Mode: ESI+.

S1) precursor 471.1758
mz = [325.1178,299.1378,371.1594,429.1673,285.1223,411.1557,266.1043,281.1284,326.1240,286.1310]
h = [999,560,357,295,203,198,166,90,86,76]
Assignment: Precursor loses C2H4O2 to 411.1557, C6H10O4 to 325.1178. RT 273 s.

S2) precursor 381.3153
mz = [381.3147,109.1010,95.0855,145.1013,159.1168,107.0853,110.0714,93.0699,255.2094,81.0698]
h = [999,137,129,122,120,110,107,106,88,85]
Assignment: Best ion formula, uncertain: C27H41O+. Class: Steroids and steroid derivatives. Confidence 0.71. RT 277 s.
Peak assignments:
381.3147 = precursor
255.2094 = C19H27+
159.1168 = C12H15+
145.1013 = C11H13+
109.1010 = C8H13+
107.0853 = C8H11+
95.0855 = C7H11+
93.0699 = C7H9+
81.0698 = C6H9+
Structure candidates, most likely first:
C=C(C)CC=CC(C)C1CCC2C3=CC=C4CC(O)CCC4(C)C3CCC21C as [M+H]+, p=0.11
Secalciferol, C=C1CCC(O)CC1=CC=C1CCCC2(C)C1CCC2C(C)CCC(O)C(C)(C)O as [M+H-2H2O]+, p=0.08
epoxy-7alpha-hydroxycholesterol, CC(CCC1OC1(C)C)C1CCC2C3C(O)C=C4CC(O)CCC4(C)C3CCC12C as [M+H-2H2O]+, p=0.04
CC(C=CC1CC1C)C1CCC2C3=CC=C4CC(O)CCC4(C)C3CCC21C as [M+H]+, p=0.03
not listed, p=0.74

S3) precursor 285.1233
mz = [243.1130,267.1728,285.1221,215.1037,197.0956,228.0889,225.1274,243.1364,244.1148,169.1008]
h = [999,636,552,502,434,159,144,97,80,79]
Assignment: Likely formula C16H16N2O3 ([M+H]+, ion C16H17N2O3+). Confidence 0.76. RT 291 s.
Peak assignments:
285.1221 = precursor
243.1130 = C14H15N2O2+
228.0889 = C13H12N2O2+•
197.0956 = C14H13O+
169.1008 = C13H13+

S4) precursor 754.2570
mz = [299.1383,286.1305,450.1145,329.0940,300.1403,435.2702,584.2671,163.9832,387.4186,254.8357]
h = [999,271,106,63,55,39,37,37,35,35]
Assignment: Tentative formulas, best first: C38H41N3NaO12+, score 0.08. RT 329 s.

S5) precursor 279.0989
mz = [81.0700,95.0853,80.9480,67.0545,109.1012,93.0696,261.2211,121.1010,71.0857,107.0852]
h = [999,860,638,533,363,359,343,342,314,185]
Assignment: Low-mass fragments fit 121.1010 C9H13+, 109.1012 C8H13+, 107.0852 C8H11+, 95.0853 C7H11+, 93.0696 C7H9+, 81.0700 C6H9+, 71.0857 C5H11+, 67.0545 C5H7+. RT 338 s.

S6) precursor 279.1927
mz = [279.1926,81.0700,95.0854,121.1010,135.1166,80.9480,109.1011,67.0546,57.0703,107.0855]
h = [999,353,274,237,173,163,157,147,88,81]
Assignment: Best ion formula, uncertain: C15H28NaO3+. Confidence 0.55. RT 355 s.
Peak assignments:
279.1926 = precursor
135.1166 = C10H15+
121.1010 = C9H13+
109.1011 = C8H13+
107.0855 = C8H11+
95.0854 = C7H11+
81.0700 = C6H9+
67.0546 = C5H7+
57.0703 = C4H9+

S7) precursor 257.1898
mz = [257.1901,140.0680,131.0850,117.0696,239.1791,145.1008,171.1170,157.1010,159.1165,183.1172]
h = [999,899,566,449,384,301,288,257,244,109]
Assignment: Best ion formula, uncertain: C18H25O+. Confidence 0.81. RT 357 s.
Peak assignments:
257.1901 = precursor
239.1791 = C18H23+
183.1172 = C14H15+
171.1170 = C13H15+
159.1165 = C12H15+
157.1010 = C12H13+
145.1008 = C11H13+
131.0850 = C10H11+
117.0696 = C9H9+
Structure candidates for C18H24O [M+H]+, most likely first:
Cc1ccc2c(c1)C1(C)CCCC(C)(C=O)C1CC2, p=0.10
Cc1ccc2c(c1)CCC1C(C)(C)C(=O)CCC21C (in silico), p=0.06
Cc1ccc2c(c1)CCC1C(C)(C=O)CCCC21C (in silico), p=0.04
Cc1ccc2c(c1)C1(C)CCC(=O)C(C)(C)C1CC2 (in silico), p=0.03
not listed, p=0.77

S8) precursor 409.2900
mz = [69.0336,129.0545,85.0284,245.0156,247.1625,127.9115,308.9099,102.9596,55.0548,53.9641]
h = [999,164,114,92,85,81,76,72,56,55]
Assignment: Low-mass fragments fit 129.0545 C6H9O3+, 85.0284 C4H5O2+, 69.0336 C4H5O+, 55.0548 C4H7+. Tentative formulas, best first: C19H41N2O7+, score 0.12. RT 363 s.

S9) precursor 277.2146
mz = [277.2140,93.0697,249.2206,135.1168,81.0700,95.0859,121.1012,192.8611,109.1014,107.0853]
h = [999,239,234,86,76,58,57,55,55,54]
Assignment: Precursor loses CO to 249.2206. Low-mass fragments fit 135.1168 C10H15+, 121.1012 C9H13+, 109.1014 C8H13+, 107.0853 C8H11+, 95.0859 C7H11+, 93.0697 C7H9+, 81.0700 C6H9+. RT 399 s.

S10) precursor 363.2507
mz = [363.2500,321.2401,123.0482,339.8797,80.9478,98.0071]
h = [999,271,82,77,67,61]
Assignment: Best ion formula, uncertain: C20H36NaO4+. RT 418 s.

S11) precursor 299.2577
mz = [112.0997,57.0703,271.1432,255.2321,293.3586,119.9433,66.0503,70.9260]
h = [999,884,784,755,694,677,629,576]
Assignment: Best ion formula, uncertain: C18H35O3+. RT 444 s.

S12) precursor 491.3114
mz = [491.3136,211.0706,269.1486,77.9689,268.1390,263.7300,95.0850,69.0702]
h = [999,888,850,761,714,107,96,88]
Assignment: Low-mass fragments fit 95.0850 C7H11+, 69.0702 C5H9+. RT 492 s.

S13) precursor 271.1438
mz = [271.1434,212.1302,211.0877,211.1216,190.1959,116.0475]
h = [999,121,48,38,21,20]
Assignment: Likely formula C16H18N2O2 ([M+H]+, ion C16H19N2O2+). RT 531 s.

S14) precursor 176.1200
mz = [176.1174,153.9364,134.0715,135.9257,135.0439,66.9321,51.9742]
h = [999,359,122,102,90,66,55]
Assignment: Likely inorganic or metal-containing ion. A better scan would help confirm this. Confidence 0.78. RT 538 s.

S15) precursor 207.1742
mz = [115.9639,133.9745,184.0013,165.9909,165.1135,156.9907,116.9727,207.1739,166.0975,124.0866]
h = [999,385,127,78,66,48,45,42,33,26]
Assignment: Composition C14H23O+; not identified further. A better scan would help confirm this. Some main peaks are unassigned, so the spectrum may be mixed. RT 542 s.

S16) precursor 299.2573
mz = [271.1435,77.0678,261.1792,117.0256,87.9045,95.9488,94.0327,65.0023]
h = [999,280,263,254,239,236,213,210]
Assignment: Best ion formula, uncertain: C18H35O3+. This ion alone may not settle the call. RT 548 s.

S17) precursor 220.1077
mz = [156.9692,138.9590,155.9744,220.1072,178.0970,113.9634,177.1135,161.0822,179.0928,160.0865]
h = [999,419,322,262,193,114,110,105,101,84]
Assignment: Precursor loses C2H2O to 178.0970. Low-mass fragments fit 161.0822 C8H9N4+, 160.0865 C9H10N3+. RT 705 s.

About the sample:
Organism: Homo sapiens
MS platform: Q Exactive
Method: C18 positive mode Q Exactive
Clinical group: sleep deprivation
Extract: methanol-water (4:1)
Sampling clock time: 5:20
Material: blood plasma
Time: Visit2
Title: ONR Primary - Human-Plasma
MassIVE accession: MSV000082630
